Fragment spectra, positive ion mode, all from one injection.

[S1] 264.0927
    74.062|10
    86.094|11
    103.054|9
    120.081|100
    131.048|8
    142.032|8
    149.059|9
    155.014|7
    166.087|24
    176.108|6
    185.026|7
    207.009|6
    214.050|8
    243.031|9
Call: Not annotated. Eluted at 1.0 min.

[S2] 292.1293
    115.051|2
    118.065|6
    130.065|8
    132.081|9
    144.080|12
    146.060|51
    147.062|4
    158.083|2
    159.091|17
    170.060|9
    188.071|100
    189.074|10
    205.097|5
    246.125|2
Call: Tentatively NC(CO)C(=O)NC(Cc1c[nH]c2ccccc12)C(=O)O or a related isomer (C14H17N3O4, [M+H]+). Likely class: Carboxylic acids and derivatives. Confidence 0.68. Eluted at 1.4 min.
Candidates for C14H17N3O4 [M+H]+, with the chance of each: NC(CO)C(=O)NC(Cc1c[nH]c2ccccc12)C(=O)O, p=68%; not listed, p=32%
Peak formulas, by exact mass: 118.065 C8H8N+ loss of C6H10N2O4; 130.065 C9H8N+ loss of C5H10N2O4; 132.081 C9H10N+ loss of C5H8N2O4; 144.080 C10H10N+ loss of C4H8N2O4; 146.060 C9H8NO+ loss of C5H10N2O3; 159.091 C10H11N2+ loss of C4H7NO4; 170.060 C11H8NO+ loss of C3H10N2O3; 188.071 C11H10NO2+ loss of C3H8N2O2; 205.097 C11H13N2O2+ loss of C3H5NO2

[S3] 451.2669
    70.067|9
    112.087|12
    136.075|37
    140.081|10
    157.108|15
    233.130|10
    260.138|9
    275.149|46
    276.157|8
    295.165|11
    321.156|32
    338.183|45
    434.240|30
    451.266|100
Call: Tentatively Arg-Tyr-Ile, CCC(C)C(NC(=O)C(Cc1ccc(O)cc1)NC(=O)C(N)CCCN=C(N)N)C(=O)O or a related isomer (C21H34N6O5, [M+H]+). Confidence 0.52. Eluted at 1.5 min.
Candidates for C21H34N6O5 [M+H]+, with the chance of each: Arg-Tyr-Ile, CCC(C)C(NC(=O)C(Cc1ccc(O)cc1)NC(=O)C(N)CCCN=C(N)N)C(=O)O, p=5%; Arg-Tyr-Leu, CC(C)CC(NC(=O)C(Cc1ccc(O)cc1)NC(=O)C(N)CCCN=C(N)N)C(=O)O, p=5%; not listed, p=90%
Peak formulas, by exact mass: 112.087 C5H10N3+; 136.075 C8H10NO+; 140.081 C6H10N3O+; 157.108 C6H13N4O+; 260.138 C14H18N3O2+ loss of C7H17N3O3; 275.149 C14H19N4O2+ loss of C7H16N2O3; 276.157 C14H20N4O2+•; 295.165 C15H23N2O4+ loss of C6H12N4O; 321.156 C15H21N4O4+ loss of C6H14N2O; 338.183 C15H24N5O4+ loss of C6H11NO; 434.240 C21H32N5O5+ loss of NH3; 451.266 C21H35N6O5+ (precursor)

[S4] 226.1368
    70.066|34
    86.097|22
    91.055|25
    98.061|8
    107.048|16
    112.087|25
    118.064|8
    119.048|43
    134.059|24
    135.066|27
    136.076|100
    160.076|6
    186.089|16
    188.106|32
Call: Small ions: 112.087 C5H10N3+. Eluted at 1.5 min.

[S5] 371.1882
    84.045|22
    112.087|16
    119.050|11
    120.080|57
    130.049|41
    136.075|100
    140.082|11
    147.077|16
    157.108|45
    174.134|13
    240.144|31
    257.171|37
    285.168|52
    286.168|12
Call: Small ions: 174.134 C6H16N5O+, 157.108 C6H13N4O+, 147.077 C5H11N2O3+, 140.082 C6H10N3O+, 112.087 C5H10N3+, 84.045 C4H6NO+. Eluted at 2.1 min.

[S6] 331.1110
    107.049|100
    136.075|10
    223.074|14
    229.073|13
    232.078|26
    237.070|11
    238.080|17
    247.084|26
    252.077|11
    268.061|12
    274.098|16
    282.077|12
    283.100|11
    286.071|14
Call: C17H19N2O3S+; most likely C17H18N2O3S as [M+H]+. No structure assigned. A better scan would help confirm this. Confidence 0.72. Eluted at 2.2 min.
Peak formulas, by exact mass: 107.049 C7H7O+; 136.075 C8H10NO+ loss of C9H9NO2S; 229.073 C13H11NO3+•; 232.078 C13H14NOS+ loss of C4H5NO2; 238.080 C16H14S+•

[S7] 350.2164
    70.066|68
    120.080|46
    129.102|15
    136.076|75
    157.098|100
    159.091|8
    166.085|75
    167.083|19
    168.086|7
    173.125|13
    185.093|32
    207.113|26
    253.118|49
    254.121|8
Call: Small ions: 136.076 C8H10NO+. Eluted at 2.2 min.

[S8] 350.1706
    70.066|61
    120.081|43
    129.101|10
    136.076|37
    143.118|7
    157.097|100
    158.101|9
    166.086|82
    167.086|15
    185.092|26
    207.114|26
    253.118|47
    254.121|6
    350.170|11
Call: Tentatively Pro-Ser-Phe, O=C(O)C(Cc1ccccc1)NC(=O)C(CO)NC(=O)C1CCCN1 or a related isomer (C17H23N3O5, [M+H]+). Confidence 0.67. Eluted at 2.2 min.
Candidates for C17H23N3O5 [M+H]+, with the chance of each: Pro-Ser-Phe, O=C(O)C(Cc1ccccc1)NC(=O)C(CO)NC(=O)C1CCCN1, p=67%; not listed, p=33%
Peak formulas, by exact mass: 136.076 C8H10NO+; 143.118 C7H15N2O+; 157.097 C7H13N2O2+ loss of C10H11NO3; 166.086 C9H12NO2+ loss of C8H12N2O3; 167.086 C13H11+ loss of C4H13N3O5; 185.092 C8H13N2O3+ loss of C9H11NO2; 253.118 C12H17N2O4+ loss of C5H7NO; 350.170 C17H24N3O5+ (precursor)

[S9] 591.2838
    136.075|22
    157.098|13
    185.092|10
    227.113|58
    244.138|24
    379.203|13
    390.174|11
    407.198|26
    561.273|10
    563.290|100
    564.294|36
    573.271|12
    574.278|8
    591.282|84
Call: Losses from the precursor: CO to 563.290. Small ions: 136.075 C8H10NO+. Eluted at 2.5 min.

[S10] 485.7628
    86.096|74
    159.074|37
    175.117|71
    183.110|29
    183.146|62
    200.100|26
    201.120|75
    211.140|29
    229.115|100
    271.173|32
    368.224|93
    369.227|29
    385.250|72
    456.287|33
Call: Unknown. Eluted at 2.7 min.

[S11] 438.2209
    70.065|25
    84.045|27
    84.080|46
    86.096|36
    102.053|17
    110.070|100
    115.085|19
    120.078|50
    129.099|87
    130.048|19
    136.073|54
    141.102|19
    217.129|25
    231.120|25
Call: Small ions: 141.102 C7H13N2O+, 84.080 C5H10N+, 84.045 C4H6NO+, 70.065 C4H8N+. Eluted at 2.7 min.

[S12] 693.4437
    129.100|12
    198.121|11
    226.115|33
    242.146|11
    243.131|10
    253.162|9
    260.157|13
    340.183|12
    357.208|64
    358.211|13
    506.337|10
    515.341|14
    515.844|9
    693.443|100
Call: Unknown. Eluted at 3.0 min.

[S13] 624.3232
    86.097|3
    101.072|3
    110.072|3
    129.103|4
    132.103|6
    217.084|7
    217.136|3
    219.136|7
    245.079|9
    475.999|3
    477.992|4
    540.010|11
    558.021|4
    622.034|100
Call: Tentative composition C28H50NO14+. This spectrum alone may not be enough to confirm it. Much of the strong signal is not assigned to this ion. Eluted at 3.4 min.

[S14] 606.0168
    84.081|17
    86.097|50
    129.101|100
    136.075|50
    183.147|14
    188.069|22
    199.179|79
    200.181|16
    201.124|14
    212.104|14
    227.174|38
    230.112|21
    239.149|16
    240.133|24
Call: Small ions: 86.097 C5H12N+. Eluted at 3.5 min.

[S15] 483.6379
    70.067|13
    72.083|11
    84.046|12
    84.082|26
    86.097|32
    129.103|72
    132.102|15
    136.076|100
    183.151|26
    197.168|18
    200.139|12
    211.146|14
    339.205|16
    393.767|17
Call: Small ions: 132.102 C6H14NO2+. Eluted at 3.8 min.

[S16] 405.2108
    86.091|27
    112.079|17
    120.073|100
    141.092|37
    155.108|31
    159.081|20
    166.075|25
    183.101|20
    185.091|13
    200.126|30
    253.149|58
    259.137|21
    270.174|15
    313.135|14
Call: Unknown. Eluted at 4.0 min.

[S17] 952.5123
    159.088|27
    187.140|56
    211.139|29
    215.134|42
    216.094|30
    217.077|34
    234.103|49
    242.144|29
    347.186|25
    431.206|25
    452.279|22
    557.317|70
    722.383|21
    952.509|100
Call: Tentative composition C47H70N9O12+. This ion alone may not settle the call. Confidence 0.57. Eluted at 4.4 min.
Peak formulas, by exact mass: 211.139 C6H19N4O4+; 234.103 C15H12N3+; 431.206 C24H31O7+; 452.279 C28H38NO4+; 557.317 C26H45N4O9+; 952.509 C47H70N9O12+ (precursor)

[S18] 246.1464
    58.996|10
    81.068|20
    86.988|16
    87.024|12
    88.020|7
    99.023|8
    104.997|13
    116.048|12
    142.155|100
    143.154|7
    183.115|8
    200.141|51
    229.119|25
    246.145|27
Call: Losses from the precursor: NH3 to 229.119, CH2O2 to 200.141. Small ions: 143.154 C8H19N2+. Eluted at 4.6 min.

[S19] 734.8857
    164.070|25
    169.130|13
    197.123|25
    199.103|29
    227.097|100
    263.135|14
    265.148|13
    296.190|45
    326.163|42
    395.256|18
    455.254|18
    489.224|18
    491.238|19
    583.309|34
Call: No confident match or formula. Eluted at 4.7 min.

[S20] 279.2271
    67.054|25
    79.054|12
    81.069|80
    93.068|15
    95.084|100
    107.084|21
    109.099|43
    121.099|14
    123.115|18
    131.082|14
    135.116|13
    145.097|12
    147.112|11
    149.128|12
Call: Small ions: 149.128 C6H17N2O2+, 79.054 C6H7+, 67.054 C5H7+. Eluted at 6.5 min.

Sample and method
Organism: Mus musculus
Instrument: impact
Sample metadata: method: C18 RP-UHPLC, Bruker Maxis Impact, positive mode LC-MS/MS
Keywords: GNPS, Metabolomics, mus musculus
